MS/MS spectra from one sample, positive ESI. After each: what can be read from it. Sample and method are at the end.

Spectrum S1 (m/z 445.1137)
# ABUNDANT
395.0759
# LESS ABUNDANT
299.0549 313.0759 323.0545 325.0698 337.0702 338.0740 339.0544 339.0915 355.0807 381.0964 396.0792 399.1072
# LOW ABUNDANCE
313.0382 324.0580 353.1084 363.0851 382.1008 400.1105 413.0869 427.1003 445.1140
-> Best ion formula, uncertain: C22H21O10+. Estimated probability 0.68. Eluted at 239 s.
Peak assignments: 299.0549 = C16H11O6+; 323.0545 = C18H11O6+; 337.0702 = C19H13O6+; 355.0807 = C19H15O7+; 381.0964 = C21H17O7+; 395.0759 = C21H15O8+; 399.1072 = C21H19O8+; 413.0869 = C21H17O9+; 445.1140 = precursor

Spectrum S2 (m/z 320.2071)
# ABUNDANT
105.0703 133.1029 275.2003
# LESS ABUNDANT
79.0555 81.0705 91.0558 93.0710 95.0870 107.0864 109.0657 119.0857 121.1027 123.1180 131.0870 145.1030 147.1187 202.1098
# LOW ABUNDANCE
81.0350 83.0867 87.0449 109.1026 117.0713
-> Best ion formula, uncertain: C15H30NO6+. The call may need more than this one scan. Some main peaks are unassigned, so the spectrum may be mixed. Eluted at 244 s.

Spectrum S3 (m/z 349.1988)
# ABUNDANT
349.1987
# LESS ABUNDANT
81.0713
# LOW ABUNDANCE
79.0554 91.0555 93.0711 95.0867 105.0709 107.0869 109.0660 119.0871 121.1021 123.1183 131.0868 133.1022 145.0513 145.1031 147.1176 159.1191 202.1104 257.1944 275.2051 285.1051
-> Ion formula C18H30NaO5+; adduct and structure open. Another ion of the same compound would help confirm this. Eluted at 237 s.

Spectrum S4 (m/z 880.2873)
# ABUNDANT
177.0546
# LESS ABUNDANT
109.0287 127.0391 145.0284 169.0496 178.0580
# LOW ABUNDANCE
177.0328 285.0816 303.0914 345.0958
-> Tentatively COc1cc(C=CC(=O)OCC2OC(COC(C)=O)(OC3OC(COC(C)=O)C(O)C(OC(C)=O)C3OC(C)=O)C(OC(=O)C=Cc3ccc(O)c(OC)c3)C2O)ccc1O or a related isomer (C40H46O21, [M+NH4]+). Likely class: Carboxylic acids and derivatives. Estimated probability 0.53. Eluted at 252 s.
Candidates for C40H46O21 [M+NH4]+, with the chance of each: 30% COc1cc(C=CC(=O)OCC2OC(COC(C)=O)(OC3OC(COC(C)=O)C(OC(C)=O)C(O)C3OC(C)=O)C(OC(=O)C=Cc3ccc(O)c(OC)c3)C2O)ccc1O; 19% COc1cc(C=CC(=O)OCC2OC(COC(C)=O)(OC3OC(COC(C)=O)C(O)C(OC(C)=O)C3OC(C)=O)C(OC(=O)C=Cc3ccc(O)c(OC)c3)C2O)ccc1O; 9% COc1cc(C=CC(=O)OCC2OC(COC(C)=O)(OC3OC(COC(C)=O)C(OC(C)=O)C(OC(C)=O)C3O)C(OC(=O)C=Cc3ccc(O)c(OC)c3)C2O)ccc1O; 42% not listed
Peak assignments: 109.0287 = C6H5O2+; 127.0391 = C6H7O3+; 145.0284 = C9H5O2+; 169.0496 = C8H9O4+; 177.0546 = C10H9O3+

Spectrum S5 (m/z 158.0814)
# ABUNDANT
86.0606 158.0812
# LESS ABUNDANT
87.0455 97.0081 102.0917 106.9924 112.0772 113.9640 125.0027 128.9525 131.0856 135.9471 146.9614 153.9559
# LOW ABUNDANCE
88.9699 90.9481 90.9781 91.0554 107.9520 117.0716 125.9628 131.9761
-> Best ion formula, uncertain: C7H12NO3+. Another ion of the same compound would help confirm this. Eluted at 248 s.

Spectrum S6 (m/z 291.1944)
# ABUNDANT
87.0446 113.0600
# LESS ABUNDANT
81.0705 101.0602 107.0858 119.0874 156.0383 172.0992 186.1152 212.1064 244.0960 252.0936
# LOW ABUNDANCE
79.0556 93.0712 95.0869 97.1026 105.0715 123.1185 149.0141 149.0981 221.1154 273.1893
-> Best ion formula, uncertain: C18H27O3+. A better scan would help confirm this. Estimated probability 0.76. Eluted at 238 s.
Peak assignments: 81.0705 = C6H9+; 87.0446 = C4H7O2+; 101.0602 = C5H9O2+; 107.0858 = C8H11+; 113.0600 = C6H9O2+

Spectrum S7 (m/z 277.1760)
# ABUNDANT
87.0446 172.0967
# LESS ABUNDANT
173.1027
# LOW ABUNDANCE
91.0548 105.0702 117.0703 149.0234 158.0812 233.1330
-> Best ion formula, uncertain: C12H25N2O5+. Estimated probability 0.90. Eluted at 241 s.
Peak assignments: 87.0446 = C4H7O2+; 91.0548 = C7H7+; 105.0702 = C8H9+; 117.0703 = C9H9+; 149.0234 = C8H5O3+; 158.0812 = C7H12NO3+; 172.0967 = C8H14NO3+

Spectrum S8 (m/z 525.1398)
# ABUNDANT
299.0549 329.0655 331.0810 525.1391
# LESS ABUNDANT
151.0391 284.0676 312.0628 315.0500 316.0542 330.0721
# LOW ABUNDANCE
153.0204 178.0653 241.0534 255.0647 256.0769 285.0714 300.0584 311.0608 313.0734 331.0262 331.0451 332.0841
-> Ion C27H25O11+, likely [M+H]+ of C27H24O11; structure open. Estimated probability 0.81. Eluted at 238 s.
Candidates for C27H24O11 [M+H]+, with the chance of each: 20% COc1cc(C(=O)C(CO)Oc2c(OC)cc(-c3cc(=O)c4c(O)cc(O)cc4o3)cc2OC)ccc1O (in silico); 80% not listed
Peak assignments: 151.0391 = C8H7O3+; 255.0647 = C15H11O4+; 284.0676 = C16H12O5+•; 299.0549 = C16H11O6+; 312.0628 = C17H12O6+•; 315.0500 = C16H11O7+; 329.0655 = C17H13O7+; 331.0451 = C16H11O8+; 331.0810 = C17H15O7+; 525.1391 = precursor

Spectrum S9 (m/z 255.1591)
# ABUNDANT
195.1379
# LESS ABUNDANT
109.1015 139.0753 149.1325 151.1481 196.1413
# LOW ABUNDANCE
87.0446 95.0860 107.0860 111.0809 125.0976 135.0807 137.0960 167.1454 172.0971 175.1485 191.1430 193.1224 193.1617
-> Ion C14H23O4+, likely [M+H]+ of C14H22O4; structure open. Estimated probability 0.89. Eluted at 251 s.
Peak assignments: 87.0446 = C4H7O2+; 95.0860 = C7H11+; 109.1015 = C8H13+; 137.0960 = C9H13O+; 139.0753 = C8H11O2+; 149.1325 = C11H17+; 151.1481 = C11H19+; 191.1430 = C13H19O+; 193.1224 = C12H17O2+; 195.1379 = C12H19O2+

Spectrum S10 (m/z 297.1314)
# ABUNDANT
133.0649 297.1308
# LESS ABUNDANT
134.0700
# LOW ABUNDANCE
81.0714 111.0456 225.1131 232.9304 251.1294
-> Candidate ion formulas, none certain: C19H21OS+, score 0.11. Eluted at 244 s.

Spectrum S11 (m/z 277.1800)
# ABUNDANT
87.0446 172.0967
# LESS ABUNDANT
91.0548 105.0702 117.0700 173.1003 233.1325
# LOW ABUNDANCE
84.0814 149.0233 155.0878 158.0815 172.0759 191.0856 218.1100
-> Best ion formula, uncertain: C17H25O3+. The call may need more than this one scan. Some main peaks are unassigned, so the spectrum may be mixed. Eluted at 235 s.

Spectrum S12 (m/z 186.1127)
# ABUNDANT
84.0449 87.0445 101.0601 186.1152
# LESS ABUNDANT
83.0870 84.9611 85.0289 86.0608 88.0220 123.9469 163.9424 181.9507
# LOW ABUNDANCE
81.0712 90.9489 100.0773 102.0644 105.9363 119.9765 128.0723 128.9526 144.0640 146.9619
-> Best ion formula, uncertain: C9H16NO3+. Estimated probability 0.78. Eluted at 251 s.
Peak assignments: 84.0449 = C4H6NO+; 85.0289 = C4H5O2+; 86.0608 = C4H8NO+; 87.0445 = C4H7O2+; 101.0601 = C5H9O2+; 186.1152 = precursor

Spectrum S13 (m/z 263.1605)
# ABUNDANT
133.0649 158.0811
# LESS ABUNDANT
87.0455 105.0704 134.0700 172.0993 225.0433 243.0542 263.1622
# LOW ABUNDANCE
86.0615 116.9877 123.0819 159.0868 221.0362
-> Best ion formula, uncertain: C11H23N2O5+. A better scan would help confirm this. Estimated probability 0.78. Eluted at 253 s.
Peak assignments: 105.0704 = C8H9+; 133.0649 = C9H9O+; 158.0811 = C7H12NO3+; 172.0993 = C11H12N2+•; 263.1622 = precursor

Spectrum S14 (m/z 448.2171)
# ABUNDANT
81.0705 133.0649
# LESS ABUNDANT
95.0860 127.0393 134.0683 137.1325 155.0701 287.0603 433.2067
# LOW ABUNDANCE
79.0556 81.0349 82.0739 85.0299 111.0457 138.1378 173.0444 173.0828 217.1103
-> Ion C20H34NO10+, likely [M+NH4]+ of C20H30O10; structure open. Estimated probability 0.77. Eluted at 250 s.
Peak assignments: 81.0705 = C6H9+; 95.0860 = C7H11+; 127.0393 = C6H7O3+; 133.0649 = C9H9O+; 137.1325 = C10H17+; 155.0701 = C8H11O3+; 173.0444 = C7H9O5+

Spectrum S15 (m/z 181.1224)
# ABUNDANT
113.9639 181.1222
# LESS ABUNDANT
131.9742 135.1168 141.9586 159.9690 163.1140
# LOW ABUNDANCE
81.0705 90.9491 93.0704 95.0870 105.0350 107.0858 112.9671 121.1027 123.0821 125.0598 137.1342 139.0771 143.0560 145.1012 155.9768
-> Ion formula C11H17O2+; adduct and structure open. A better scan would help confirm this. Eluted at 234 s.

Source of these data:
Species: Zea mays
Mass spectrometer: Q-Exactive
Health: healthy
Method: Q-Exactive LC-MS/MS
Study: 3D-Maize I
MassIVE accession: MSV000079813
